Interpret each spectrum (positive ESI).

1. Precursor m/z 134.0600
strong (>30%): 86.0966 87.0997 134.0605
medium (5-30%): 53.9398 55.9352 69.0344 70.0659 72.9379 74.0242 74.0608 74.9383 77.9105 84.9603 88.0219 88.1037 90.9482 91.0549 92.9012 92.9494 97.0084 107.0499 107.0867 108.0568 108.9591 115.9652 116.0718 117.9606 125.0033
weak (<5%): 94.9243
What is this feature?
Tentative composition C8H8NO+. Much of the strong signal is not assigned to this ion. Eluted at 0.3 min.

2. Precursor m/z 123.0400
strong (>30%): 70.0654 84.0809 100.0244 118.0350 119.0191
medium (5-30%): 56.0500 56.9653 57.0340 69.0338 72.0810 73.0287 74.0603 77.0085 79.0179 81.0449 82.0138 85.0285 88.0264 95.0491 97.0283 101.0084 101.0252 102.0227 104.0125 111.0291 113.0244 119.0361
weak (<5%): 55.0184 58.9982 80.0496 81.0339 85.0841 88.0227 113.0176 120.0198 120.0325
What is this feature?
Fragments with one fitting formula: 85.0285 C4H5O2+, 73.0287 C3H5O2+, 57.0340 C3H5O+, 56.0500 C3H6N+. Eluted at 0.3 min.

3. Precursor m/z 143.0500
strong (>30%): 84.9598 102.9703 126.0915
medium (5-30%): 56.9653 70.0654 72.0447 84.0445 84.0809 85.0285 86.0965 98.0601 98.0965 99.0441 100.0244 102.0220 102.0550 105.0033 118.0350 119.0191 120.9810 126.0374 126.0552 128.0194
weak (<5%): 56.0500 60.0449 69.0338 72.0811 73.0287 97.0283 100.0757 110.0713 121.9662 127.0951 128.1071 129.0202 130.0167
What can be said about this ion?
Fragments with one fitting formula: 70.0654 C4H8N+. Eluted at 0.4 min.

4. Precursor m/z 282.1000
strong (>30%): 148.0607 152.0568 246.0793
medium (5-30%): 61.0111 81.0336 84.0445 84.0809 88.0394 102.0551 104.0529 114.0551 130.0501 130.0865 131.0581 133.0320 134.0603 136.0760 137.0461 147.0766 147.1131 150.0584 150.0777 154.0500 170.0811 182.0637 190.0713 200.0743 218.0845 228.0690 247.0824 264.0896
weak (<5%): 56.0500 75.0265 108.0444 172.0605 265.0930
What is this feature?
Ion C10H20NO6S+, likely [M+H]+ of C10H19NO6S; structure open. (p = 0.91). Eluted at 0.4 min.
Possible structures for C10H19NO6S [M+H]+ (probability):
- CSCCC(NC(=O)C(O)CC(O)CO)C(=O)O (in silico) (8%)
- CSCCC(NCC(=O)C(O)C(O)CO)C(=O)O (5%)
- none of these (87%)
Peaks:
- m/z 56.0500 C3H6N+
- m/z 61.0111 C2H5S+
- m/z 75.0265 C3H7S+
- m/z 81.0336 C5H5O+
- m/z 84.0445 C4H6NO+
- m/z 84.0809 C5H10N+
- m/z 88.0394 C3H6NO2+
- m/z 102.0551 C4H8NO2+
- m/z 104.0529 C4H10NS+
- m/z 114.0551 C5H8NO2+
- m/z 130.0501 C5H8NO3+
- m/z 130.0865 C6H12NO2+
- m/z 133.0320 C5H9O2S+
- m/z 134.0603 C8H8NO+
- m/z 136.0760 C8H10NO+
- m/z 137.0461 C7H7NO2+•
- m/z 148.0607 C5H10NO4+
- m/z 150.0584 C5H12NO2S+
- m/z 154.0500 C7H8NO3+
- m/z 170.0811 C8H12NO3+
- m/z 172.0605 C7H10NO4+
- m/z 182.0637 C9H12NOS+
- m/z 190.0713 C7H12NO5+ (loss of C3H8OS)
- m/z 200.0743 C9H14NO2S+ (loss of CH6O4)
- m/z 218.0845 C9H16NO3S+ (loss of CH2O2 + H2O)
- m/z 228.0690 C10H14NO3S+ (loss of 3 H2O)
- m/z 246.0793 C10H16NO4S+ (loss of 2 H2O)
- m/z 264.0896 C10H18NO5S+ (loss of H2O)

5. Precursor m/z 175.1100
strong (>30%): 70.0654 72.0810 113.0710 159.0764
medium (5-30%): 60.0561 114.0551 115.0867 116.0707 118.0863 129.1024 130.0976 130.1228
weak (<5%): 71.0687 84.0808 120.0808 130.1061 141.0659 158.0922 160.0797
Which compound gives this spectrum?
Fragments with one fitting formula: 70.0654 C4H8N+. Eluted at 0.5 min.

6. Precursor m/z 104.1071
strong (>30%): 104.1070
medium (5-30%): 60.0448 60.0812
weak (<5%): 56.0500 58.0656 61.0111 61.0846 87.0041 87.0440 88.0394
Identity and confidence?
[M]+ of C5H14NO, probably Choline, C[N+](C)(C)CCO. (p = 0.85). Eluted at 0.5 min.
Possible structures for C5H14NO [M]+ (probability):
- Choline, C[N+](C)(C)CCO (85%)
- none of these (15%)
Peaks:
- m/z 56.0500 C3H6N+ (loss of C2H8O)
- m/z 58.0656 C3H8N+ dimethyliminium
- m/z 60.0448 C2H6NO+ (loss of C3H8)
- m/z 60.0812 C3H10N+ protonated trimethylamine
- m/z 104.1070 precursor

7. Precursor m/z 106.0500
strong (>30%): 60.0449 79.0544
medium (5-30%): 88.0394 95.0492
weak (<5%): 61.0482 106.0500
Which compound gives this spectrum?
[M+H]+ of C3H7NO3, probably SERINE, NC(CO)C(=O)O. Likely class: Carboxylic acids and derivatives. (p = 0.87). Eluted at 0.6 min.
Possible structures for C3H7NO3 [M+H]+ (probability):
- SERINE, NC(CO)C(=O)O (87%)
- none of these (13%)
Peaks:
- m/z 60.0449 C2H6NO+ (loss of CH2O2)
- m/z 88.0394 C3H6NO2+ (loss of H2O)
- m/z 106.0500 precursor

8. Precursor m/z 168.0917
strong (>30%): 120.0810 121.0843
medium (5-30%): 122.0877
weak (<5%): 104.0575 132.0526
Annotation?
Tentative composition C9H12NO2+. What was isolated is the M+2 isotope of that ion. Eluted at 0.6 min.

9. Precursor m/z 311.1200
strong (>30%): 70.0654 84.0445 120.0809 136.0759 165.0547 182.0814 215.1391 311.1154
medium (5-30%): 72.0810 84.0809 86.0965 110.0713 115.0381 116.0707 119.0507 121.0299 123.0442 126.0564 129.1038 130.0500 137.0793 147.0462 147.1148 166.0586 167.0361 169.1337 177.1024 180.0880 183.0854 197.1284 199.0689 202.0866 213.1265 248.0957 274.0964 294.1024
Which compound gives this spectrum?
Fragments with one fitting formula: 130.0500 C5H8NO3+, 120.0809 C8H10N+, 116.0707 C5H10NO2+, 86.0965 C5H12N+, 84.0809 C5H10N+, 84.0445 C4H6NO+, 72.0810 C4H10N+, 70.0654 C4H8N+. Eluted at 0.7 min.

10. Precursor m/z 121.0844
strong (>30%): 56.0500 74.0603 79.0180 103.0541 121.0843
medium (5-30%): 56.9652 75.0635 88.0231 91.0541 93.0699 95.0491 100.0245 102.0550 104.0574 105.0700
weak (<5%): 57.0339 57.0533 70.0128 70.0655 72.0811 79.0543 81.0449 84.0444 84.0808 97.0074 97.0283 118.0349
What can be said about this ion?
Tentative composition C8H10N+. What was isolated is the M+1 isotope of that ion. Eluted at 0.7 min.

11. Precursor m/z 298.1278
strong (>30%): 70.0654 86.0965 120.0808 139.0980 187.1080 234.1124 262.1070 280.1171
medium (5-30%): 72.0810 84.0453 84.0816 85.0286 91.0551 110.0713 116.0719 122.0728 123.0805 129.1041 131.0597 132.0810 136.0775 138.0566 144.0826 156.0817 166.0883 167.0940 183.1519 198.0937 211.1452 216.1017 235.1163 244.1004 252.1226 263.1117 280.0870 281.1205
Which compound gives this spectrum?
Ion C14H20NO6+, likely [M+H]+ of C14H19NO6; structure open. (p = 0.89). Eluted at 0.8 min.
Possible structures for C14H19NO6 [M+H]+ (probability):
- O=C(O)C(Cc1ccccc1)NCC1(O)OCC(O)C1O (24%)
- O=C(O)C(Cc1ccccc1)NCC(=O)C(O)C(O)CO (19%)
- none of these (57%)
Peaks:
- m/z 70.0654 C4H8N+
- m/z 72.0810 C4H10N+
- m/z 84.0453 C4H6NO+
- m/z 84.0816 C5H10N+
- m/z 85.0286 C4H5O2+
- m/z 86.0965 C5H12N+
- m/z 91.0551 C7H7+
- m/z 116.0719 C5H10NO2+
- m/z 120.0808 C8H10N+
- m/z 122.0728 C8H10O+•
- m/z 123.0805 C8H11O+
- m/z 132.0810 C9H10N+
- m/z 156.0817 C11H10N+
- m/z 216.1017 C13H14NO2+ (loss of CH6O4)
- m/z 234.1124 C13H16NO3+ (loss of CH2O2 + H2O)
- m/z 252.1226 C13H18NO4+ (loss of CH2O2)
- m/z 262.1070 C14H16NO4+ (loss of 2 H2O)
- m/z 280.1171 C14H18NO5+ (loss of H2O)

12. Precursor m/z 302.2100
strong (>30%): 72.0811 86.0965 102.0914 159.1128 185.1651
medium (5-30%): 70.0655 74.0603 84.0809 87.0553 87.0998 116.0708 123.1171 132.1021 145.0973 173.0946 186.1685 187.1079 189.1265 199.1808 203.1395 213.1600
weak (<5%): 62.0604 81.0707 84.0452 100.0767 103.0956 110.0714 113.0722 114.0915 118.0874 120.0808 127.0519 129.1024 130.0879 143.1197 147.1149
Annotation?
Fragments with one fitting formula: 123.1171 C9H15+, 116.0708 C5H10NO2+, 87.0553 C3H7N2O+, 86.0965 C5H12N+, 84.0809 C5H10N+, 74.0603 C3H8NO+, 72.0811 C4H10N+, 70.0655 C4H8N+. Eluted at 1.0 min.

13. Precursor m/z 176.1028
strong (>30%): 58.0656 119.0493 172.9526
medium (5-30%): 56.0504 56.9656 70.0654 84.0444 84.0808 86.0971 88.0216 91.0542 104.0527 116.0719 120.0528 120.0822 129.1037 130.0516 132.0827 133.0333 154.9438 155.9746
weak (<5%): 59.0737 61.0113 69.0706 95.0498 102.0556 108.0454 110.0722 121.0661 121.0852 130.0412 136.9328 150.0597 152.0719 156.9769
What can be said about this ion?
Ion formula C6H14N3O3+; adduct and structure open. This scan alone may not settle the call. Eluted at 1.0 min.

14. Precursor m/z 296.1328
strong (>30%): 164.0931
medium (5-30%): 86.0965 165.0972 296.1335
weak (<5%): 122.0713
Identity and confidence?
[M+H]+ of C12H17N5O4; a weak lead is N6,N6-Dimethyladenosine, CN(C)c1ncnc2c1ncn2C1OC(CO)C(O)C1O or something close to it. (p = 0.65). Eluted at 1.1 min.
Possible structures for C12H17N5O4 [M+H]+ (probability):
- n6-ethyladenosine, CCNc1ncnc2c1ncn2C1OC(CO)C(O)C1O (30%)
- N6,N6-Dimethyladenosine, CN(C)c1ncnc2c1ncn2C1OC(CO)C(O)C1O (7%)
- none of these (63%)
Peaks:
- m/z 86.0965 C5H12N+
- m/z 164.0931 C7H10N5+
- m/z 296.1335 precursor

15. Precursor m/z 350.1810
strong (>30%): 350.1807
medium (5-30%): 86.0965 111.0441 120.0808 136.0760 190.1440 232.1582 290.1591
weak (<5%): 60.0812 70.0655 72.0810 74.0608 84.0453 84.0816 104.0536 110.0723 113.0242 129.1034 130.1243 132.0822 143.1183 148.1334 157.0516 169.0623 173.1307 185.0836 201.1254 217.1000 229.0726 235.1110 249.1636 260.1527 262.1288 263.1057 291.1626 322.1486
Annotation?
Tentative composition C15H28NO8+. (p = 0.81). Eluted at 1.3 min.
Peaks:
- m/z 60.0812 C3H10N+
- m/z 70.0655 C4H8N+
- m/z 72.0810 C4H10N+
- m/z 74.0608 C3H8NO+
- m/z 84.0453 C4H6NO+
- m/z 84.0816 C5H10N+
- m/z 86.0965 C5H12N+
- m/z 111.0441 C6H7O2+
- m/z 113.0242 C5H5O3+
- m/z 120.0808 C8H10N+
- m/z 136.0760 C8H10NO+
- m/z 148.1334 C7H18NO2+
- m/z 157.0516 C10H7NO+•
- m/z 185.0836 C12H11NO+•
- m/z 190.1440 C9H20NO3+
- m/z 262.1288 C11H20NO6+ (loss of C4H8O2)
- m/z 290.1591 C13H24NO6+ (loss of C2H4O2)
- m/z 322.1486 C13H24NO8+ (loss of C2H4)
- m/z 350.1807 precursor

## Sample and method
Organism: Mus musculus
Instrument: Q Exactive
Medium: high-fat diet
Time: age 10.5 weeks
Health: healthy
Material: feces
Genotype: Ldlr knockout
Treatment: air (control)
Method: RPLC positive mode Q Exactive
Dataset: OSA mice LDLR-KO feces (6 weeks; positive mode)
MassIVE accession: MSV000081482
